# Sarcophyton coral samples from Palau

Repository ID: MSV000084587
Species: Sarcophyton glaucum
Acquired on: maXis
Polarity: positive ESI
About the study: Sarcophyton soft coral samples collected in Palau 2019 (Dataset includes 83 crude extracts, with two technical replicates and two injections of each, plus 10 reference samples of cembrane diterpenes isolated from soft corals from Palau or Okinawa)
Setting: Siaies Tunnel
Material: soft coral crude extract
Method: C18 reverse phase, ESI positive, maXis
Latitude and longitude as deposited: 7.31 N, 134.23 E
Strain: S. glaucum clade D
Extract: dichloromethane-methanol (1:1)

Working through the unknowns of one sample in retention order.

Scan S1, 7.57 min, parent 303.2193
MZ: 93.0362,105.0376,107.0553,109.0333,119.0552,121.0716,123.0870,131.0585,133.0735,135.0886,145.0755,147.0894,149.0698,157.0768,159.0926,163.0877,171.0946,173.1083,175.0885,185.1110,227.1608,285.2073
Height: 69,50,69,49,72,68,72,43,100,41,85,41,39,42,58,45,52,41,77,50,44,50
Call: Losses from the precursor: H2O to 285.2073. Low-mass fragments fit 145.0755 C9H9N2+.

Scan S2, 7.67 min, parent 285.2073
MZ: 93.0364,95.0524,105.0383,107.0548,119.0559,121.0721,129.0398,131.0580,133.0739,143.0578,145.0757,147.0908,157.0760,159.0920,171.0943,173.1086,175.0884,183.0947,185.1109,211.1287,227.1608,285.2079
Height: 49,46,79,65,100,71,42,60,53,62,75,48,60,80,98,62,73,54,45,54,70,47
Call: Low-mass fragments fit 159.0920 C10H11N2+, 157.0760 C10H9N2+, 145.0757 C9H9N2+. Often a marker: 159.0920 (tryptophan immonium); isomers are possible.

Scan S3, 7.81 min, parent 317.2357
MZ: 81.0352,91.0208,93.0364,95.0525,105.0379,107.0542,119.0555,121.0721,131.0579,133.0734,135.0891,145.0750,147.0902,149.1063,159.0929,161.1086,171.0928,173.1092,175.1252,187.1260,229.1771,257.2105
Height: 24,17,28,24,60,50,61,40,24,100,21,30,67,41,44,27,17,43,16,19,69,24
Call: Unknown.

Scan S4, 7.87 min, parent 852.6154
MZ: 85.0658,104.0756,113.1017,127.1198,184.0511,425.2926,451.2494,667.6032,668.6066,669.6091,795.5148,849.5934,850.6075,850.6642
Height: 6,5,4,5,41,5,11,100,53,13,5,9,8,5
assignment: C5H9O+,-,-,-,C12H8O2+•,-,C28H35O5+,C45H79O3+,-,-,-,-,-,-
Call: Best ion formula, uncertain: C48H87NO9P+. Confidence 0.52.

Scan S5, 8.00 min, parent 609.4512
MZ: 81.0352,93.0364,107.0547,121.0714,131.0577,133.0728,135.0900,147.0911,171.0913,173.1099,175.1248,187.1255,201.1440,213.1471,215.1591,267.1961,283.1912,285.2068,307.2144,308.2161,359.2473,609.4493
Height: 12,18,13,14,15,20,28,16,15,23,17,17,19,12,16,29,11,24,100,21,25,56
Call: Low-mass fragments fit 171.0913 C11H11N2+, 147.0911 C9H11N2+.

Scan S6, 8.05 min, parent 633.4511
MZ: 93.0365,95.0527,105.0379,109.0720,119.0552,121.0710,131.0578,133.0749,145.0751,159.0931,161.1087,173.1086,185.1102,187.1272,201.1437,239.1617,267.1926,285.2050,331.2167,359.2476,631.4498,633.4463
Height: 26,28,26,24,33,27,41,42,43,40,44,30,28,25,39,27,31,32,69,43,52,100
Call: No confident match or formula.

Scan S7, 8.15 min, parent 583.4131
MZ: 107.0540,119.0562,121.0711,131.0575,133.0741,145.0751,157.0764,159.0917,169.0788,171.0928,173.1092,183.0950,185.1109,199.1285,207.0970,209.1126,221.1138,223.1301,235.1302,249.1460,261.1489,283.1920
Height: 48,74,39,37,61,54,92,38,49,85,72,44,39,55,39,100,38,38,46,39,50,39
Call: Low-mass fragments fit 159.0917 C10H11N2+, 157.0764 C10H9N2+. Often a marker: 159.0917 (tryptophan immonium); isomers are possible.

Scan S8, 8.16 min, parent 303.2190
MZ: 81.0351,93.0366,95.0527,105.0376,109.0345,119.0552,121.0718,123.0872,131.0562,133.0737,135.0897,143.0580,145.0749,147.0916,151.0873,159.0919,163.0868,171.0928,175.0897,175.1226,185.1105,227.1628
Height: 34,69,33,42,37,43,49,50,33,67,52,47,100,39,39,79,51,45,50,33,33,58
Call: Low-mass fragments fit 159.0919 C10H11N2+, 147.0916 C9H11N2+. Often a marker: 159.0919 (tryptophan immonium); isomers are possible.

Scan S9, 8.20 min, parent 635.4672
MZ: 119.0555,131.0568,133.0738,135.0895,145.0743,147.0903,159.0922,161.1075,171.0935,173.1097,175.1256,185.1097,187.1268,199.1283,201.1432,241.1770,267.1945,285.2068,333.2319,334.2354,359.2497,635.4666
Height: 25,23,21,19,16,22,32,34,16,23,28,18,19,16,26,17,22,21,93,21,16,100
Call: Low-mass fragments fit 161.1075 C10H13N2+, 159.0922 C10H11N2+. Often a marker: 159.0922 (tryptophan immonium); isomers are possible.

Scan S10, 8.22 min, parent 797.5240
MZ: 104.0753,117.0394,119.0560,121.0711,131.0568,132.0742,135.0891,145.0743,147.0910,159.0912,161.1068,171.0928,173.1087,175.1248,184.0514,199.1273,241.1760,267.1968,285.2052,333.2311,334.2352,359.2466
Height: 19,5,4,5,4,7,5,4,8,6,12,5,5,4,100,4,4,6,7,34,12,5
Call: Low-mass fragments fit 161.1068 C10H13N2+, 159.0912 C10H11N2+.

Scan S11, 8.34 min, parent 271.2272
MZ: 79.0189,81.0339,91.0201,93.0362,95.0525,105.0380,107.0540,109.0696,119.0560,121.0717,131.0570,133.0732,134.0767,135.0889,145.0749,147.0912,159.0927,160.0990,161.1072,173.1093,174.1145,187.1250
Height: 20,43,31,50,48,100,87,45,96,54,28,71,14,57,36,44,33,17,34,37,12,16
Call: Unassigned.

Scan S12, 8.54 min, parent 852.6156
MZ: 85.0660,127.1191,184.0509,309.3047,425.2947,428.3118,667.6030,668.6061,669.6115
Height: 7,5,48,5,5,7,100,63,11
assignment: -,-,C12H8O2+•,-,-,-,C45H79O3+,-,-
Call: Best ion formula, uncertain: C48H87NO9P+. Confidence 0.52.

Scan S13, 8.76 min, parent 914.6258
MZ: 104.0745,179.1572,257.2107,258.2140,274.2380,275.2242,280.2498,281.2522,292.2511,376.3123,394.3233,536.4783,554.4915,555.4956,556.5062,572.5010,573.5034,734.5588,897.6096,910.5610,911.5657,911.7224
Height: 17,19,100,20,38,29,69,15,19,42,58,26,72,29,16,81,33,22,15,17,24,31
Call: Losses from the precursor: C6H12O6 to 734.5588.

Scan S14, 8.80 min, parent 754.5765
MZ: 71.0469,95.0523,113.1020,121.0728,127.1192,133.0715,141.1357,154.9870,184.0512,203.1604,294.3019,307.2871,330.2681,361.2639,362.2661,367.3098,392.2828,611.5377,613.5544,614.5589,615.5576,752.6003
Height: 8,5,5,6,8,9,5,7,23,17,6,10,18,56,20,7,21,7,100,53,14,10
assignment: -,-,-,-,-,-,-,-,-,-,-,-,-,-,-,-,-,C41H71O3+,C41H73O3+,-,-,-
Call: Best ion formula, uncertain: C43H81NO7P+. Confidence 0.52.

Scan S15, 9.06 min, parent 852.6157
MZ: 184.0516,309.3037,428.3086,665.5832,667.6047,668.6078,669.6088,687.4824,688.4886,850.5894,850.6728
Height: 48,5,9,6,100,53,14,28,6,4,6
assignment: -,-,-,C38H82O6P+,C45H79O3+,C45H80O3+•,-,-,-,-,-
Call: Best ion formula, uncertain: C48H87NO9P+. Confidence 0.52.

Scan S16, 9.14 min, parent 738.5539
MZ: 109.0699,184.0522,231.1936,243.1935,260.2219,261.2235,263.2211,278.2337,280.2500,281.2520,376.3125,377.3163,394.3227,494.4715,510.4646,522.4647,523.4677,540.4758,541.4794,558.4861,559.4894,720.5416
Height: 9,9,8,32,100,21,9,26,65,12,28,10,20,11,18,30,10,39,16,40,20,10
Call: Losses from the precursor: H2O to 720.5416.

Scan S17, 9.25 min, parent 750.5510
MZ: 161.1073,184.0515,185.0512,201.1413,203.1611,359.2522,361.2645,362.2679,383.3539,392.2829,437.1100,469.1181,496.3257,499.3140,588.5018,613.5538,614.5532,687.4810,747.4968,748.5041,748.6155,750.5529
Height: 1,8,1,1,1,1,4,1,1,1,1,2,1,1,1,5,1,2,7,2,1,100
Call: Best ion formula, uncertain: C41H77NNaO9+. Another ion of the same compound would help confirm this.

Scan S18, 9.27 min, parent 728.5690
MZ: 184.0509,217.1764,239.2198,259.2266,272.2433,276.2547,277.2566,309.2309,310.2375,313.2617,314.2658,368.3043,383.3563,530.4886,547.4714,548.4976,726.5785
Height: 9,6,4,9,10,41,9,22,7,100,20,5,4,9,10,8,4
assignment: -,-,-,C15H31O3+,-,-,-,C18H31NO3+•,C18H32NO3+,-,-,-,-,-,C35H63O4+,-,-
Call: A weak lead: HexCer 35:2;O3, C41H77NO9, [M+H]+. Confidence 0.53.

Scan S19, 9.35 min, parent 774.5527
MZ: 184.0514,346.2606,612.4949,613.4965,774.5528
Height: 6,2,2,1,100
assignment: C12H8O2+•,-,C37H67NNaO4+,-,precursor
Call: Likely the lipid HexCer 37:4;O3 (C43H77NO9, [M+Na]+). This scan alone may not settle the call. Confidence 0.78.

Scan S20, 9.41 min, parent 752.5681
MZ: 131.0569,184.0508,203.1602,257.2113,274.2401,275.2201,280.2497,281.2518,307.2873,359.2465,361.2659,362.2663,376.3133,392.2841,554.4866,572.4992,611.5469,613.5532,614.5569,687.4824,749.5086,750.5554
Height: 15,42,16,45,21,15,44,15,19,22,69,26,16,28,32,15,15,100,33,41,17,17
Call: Best ion formula, uncertain: C43H78NO9+. Another ion of the same compound would help confirm this.

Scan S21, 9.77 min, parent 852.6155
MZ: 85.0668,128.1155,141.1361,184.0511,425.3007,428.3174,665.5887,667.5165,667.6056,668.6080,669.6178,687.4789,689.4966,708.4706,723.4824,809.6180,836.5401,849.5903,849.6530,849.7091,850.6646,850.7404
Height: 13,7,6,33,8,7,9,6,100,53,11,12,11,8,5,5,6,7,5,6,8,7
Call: Best ion formula, uncertain: C48H87NO9P+.

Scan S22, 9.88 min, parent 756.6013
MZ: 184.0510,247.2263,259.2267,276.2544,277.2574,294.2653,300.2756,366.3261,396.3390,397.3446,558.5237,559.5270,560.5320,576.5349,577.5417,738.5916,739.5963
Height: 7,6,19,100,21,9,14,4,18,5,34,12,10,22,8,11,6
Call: Best ion formula, uncertain: C43H82NO9+. This scan alone may not settle the call.
